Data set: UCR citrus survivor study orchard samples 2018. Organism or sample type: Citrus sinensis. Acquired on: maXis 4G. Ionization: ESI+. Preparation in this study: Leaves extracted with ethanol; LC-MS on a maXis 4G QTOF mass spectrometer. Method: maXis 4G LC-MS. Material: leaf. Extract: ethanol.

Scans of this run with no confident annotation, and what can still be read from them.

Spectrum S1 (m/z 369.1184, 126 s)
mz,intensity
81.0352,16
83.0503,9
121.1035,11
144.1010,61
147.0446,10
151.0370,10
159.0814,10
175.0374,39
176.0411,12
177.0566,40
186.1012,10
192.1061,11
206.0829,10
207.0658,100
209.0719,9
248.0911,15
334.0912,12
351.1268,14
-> Composition C17H21O9+; not identified further. A better scan would help confirm this.

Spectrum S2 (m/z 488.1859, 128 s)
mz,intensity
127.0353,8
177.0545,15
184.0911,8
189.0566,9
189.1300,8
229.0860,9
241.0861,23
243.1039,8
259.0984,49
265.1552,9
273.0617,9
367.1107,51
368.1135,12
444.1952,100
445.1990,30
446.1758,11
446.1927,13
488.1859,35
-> Ranked ion formulas (unconfirmed): C24H30N3O6S+, score 0.09. Precursor loses C2H2O to 446.1758, CO2 to 444.1952.

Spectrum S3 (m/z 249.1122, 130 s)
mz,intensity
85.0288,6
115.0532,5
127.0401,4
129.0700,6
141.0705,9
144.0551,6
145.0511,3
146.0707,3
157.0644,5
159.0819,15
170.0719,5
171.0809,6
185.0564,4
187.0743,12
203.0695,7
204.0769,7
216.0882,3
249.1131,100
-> Precursor loses C2H6O to 203.0695. By mass alone: 145.0511 C7H5N4+, 141.0705 C11H9+, 129.0700 C10H9+, 85.0288 C4H5O2+.

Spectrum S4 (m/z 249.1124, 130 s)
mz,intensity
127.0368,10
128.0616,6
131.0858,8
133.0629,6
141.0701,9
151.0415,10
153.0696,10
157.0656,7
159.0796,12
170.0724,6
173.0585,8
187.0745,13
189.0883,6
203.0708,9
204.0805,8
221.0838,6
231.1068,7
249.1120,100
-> Precursor loses C2H6O to 203.0708. By mass alone: 141.0701 C11H9+, 131.0858 C10H11+.

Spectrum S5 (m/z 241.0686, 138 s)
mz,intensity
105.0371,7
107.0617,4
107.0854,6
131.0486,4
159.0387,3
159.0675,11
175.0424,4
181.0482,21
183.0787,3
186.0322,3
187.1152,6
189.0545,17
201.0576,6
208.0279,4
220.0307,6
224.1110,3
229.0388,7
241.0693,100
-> Ion formula probably C9H14NaO6+.

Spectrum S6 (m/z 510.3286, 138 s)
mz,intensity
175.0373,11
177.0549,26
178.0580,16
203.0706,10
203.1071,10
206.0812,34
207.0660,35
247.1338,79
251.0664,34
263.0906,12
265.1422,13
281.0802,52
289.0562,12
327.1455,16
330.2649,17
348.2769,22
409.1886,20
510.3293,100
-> Ion formula probably C24H48NO10+. A better scan would help confirm this.

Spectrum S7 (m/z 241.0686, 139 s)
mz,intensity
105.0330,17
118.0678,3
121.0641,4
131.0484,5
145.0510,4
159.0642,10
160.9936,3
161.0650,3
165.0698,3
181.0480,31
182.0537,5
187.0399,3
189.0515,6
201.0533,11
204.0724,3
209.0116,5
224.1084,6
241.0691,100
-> Tentatively triacetin, CC(=O)OCC(COC(C)=O)OC(C)=O (C9H14O6, [M+Na]+). Estimated probability 0.58.
Assigned peaks: 105.0330 C7H5O+ | 121.0641 C8H9O+ | 131.0484 C9H7O+ | 181.0480 C7H10NaO4+ (C2H4O2 lost) | 241.0691 C9H14NaO6+ (precursor)
Structure candidates for C9H14O6 [M+Na]+, most likely first: triacetin, CC(=O)OCC(COC(C)=O)OC(C)=O (0.58) | dimethyl 3-acetyloxypentanedioate, COC(=O)CC(CC(=O)OC)OC(C)=O (0.04) | Trimethyl 1,2,3-propanetricarboxylate, COC(=O)CC(CC(=O)OC)C(=O)OC (0.04) | other (0.34)

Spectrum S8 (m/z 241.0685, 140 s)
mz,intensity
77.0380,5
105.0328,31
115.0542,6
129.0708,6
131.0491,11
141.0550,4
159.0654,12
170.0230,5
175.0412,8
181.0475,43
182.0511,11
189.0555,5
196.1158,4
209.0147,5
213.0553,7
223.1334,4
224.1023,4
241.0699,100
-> Tentatively triacetin, CC(=O)OCC(COC(C)=O)OC(C)=O (C9H14O6, [M+Na]+). Estimated probability 0.58.
Assigned peaks: 77.0380 C6H5+ | 105.0328 C7H5O+ | 115.0542 C9H7+ | 131.0491 C9H7O+ | 141.0550 C7H9O3+ | 159.0654 C7H11O4+ (C2H3NaO2 lost) | 181.0475 C7H10NaO4+ (C2H4O2 lost) | 241.0699 C9H14NaO6+ (precursor)
Structure candidates for C9H14O6 [M+Na]+, most likely first: triacetin, CC(=O)OCC(COC(C)=O)OC(C)=O (0.58) | dimethyl 3-acetyloxypentanedioate, COC(=O)CC(CC(=O)OC)OC(C)=O (0.03) | other (0.39)

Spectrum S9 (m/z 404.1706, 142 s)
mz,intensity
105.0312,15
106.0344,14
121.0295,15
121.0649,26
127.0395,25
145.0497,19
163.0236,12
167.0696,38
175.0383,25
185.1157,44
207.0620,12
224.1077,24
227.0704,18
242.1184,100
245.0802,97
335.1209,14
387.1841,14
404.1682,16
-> Composition C21H26NO7+; not identified further. Estimated probability 0.92.
Assigned peaks: 121.0649 C8H9O+ | 127.0395 C6H7O3+ | 145.0497 C6H9O4+ | 163.0236 C5H7O6+ | 167.0696 C9H11O3+ | 175.0383 C10H7O3+ | 224.1077 C15H14NO+ | 227.0704 C14H11O3+ | 242.1184 C15H16NO2+ | 245.0802 C14H13O4+ | 404.1682 C21H26NO7+ (precursor)
Structure candidates, most likely first: CC=C(C)C(=O)OC1c2c(ccc3ccc(=O)oc23)OC(C)(C)C1OC(C)=O as [M+NH4]+ (0.30) | O=C(NCCc1ccccc1)c1ccc(OC2OC(CO)C(O)C(O)C2O)cc1 as [M+H]+ (0.11) | Isosamidin, CC(=O)OC1C(OC(=O)C=C(C)C)c2c(ccc3ccc(=O)oc23)OC1(C)C as [M+NH4]+ (0.05) | other (0.54)

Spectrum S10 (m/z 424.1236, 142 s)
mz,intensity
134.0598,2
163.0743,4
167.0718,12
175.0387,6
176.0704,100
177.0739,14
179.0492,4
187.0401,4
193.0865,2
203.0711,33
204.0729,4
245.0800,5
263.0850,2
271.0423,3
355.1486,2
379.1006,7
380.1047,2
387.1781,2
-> C19H22NO10+; most likely C19H21NO10 as [M+H]+. No structure assigned. Estimated probability 0.87.
Assigned peaks: 175.0387 C10H7O3+ | 176.0704 C10H10NO2+ | 203.0711 C12H11O3+
Structure candidates for C19H21NO10 [M+H]+, most likely first: Cn1c(=O)cc(OC2OC(COC(=O)CC(=O)O)C(O)C(O)C2O)c2ccccc21 (in silico) (0.16) | other (0.84)

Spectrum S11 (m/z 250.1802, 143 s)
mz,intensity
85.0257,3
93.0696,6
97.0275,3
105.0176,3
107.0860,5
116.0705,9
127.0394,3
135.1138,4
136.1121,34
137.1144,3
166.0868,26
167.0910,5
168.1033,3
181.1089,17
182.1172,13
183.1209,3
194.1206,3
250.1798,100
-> Precursor loses C5H8 to 182.1172. By mass alone: 166.0868 C9H12NO2+, 136.1121 C9H14N+, 116.0705 C5H10NO2+, 107.0860 C8H11+, 93.0696 C7H9+.

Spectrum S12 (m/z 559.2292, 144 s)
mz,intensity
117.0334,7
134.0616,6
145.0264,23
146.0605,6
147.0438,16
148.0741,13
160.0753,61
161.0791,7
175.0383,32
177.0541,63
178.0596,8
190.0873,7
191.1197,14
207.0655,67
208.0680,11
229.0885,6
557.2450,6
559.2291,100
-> C28H35N2O10+; most likely C28H34N2O10 as [M+H]+. No structure assigned. Estimated probability 0.76.
Assigned peaks: 117.0334 C8H5O+ | 146.0605 C9H8NO+ | 147.0438 C9H7O2+ | 160.0753 C10H10NO+ | 175.0383 C10H7O3+ | 177.0541 C10H9O3+ | 190.0873 C11H12NO2+ | 207.0655 C11H11O4+ | 559.2291 C28H35N2O10+ (precursor)
Structure candidates for C28H34N2O10 [M+H]+, most likely first: CNCCc1c[nH]c2ccc(OC3OC(COC(=O)C=Cc4cc(OC)c(O)c(OC)c4)C(O)C(O)C3O)cc12 (in silico) (0.16) | other (0.84)

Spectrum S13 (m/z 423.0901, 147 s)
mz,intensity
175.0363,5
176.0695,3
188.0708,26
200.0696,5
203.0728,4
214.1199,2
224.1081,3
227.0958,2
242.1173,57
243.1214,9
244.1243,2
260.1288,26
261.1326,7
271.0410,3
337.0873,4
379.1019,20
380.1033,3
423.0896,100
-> Composition C17H20NaO11+; not identified further. A better scan would help confirm this.

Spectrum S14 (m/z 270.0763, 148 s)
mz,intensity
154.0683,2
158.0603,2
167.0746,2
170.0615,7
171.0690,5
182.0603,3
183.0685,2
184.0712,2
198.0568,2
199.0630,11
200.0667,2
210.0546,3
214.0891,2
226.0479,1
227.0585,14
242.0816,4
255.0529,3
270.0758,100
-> Ion formula probably C15H12NO4+. A better scan would help confirm this. Estimated probability 0.82.
Assigned peaks: 158.0603 C10H8NO+ | 171.0690 C11H9NO+• | 182.0603 C12H8NO+ (C3H4O3 lost) | 183.0685 C12H9NO+• | 199.0630 C12H9NO2+• | 210.0546 C13H8NO2+ (C2H4O2 lost) | 227.0585 C13H9NO3+• | 242.0816 C14H12NO3+ (CO lost) | 255.0529 C14H9NO4+• | 270.0758 C15H12NO4+ (precursor)

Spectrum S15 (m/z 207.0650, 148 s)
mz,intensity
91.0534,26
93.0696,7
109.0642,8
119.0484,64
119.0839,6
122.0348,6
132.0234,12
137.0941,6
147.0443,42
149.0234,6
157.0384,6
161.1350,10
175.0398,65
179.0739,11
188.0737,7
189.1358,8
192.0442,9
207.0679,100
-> Precursor loses CH4O to 175.0398, C2H4O2 to 147.0443. By mass alone: 93.0696 C7H9+.
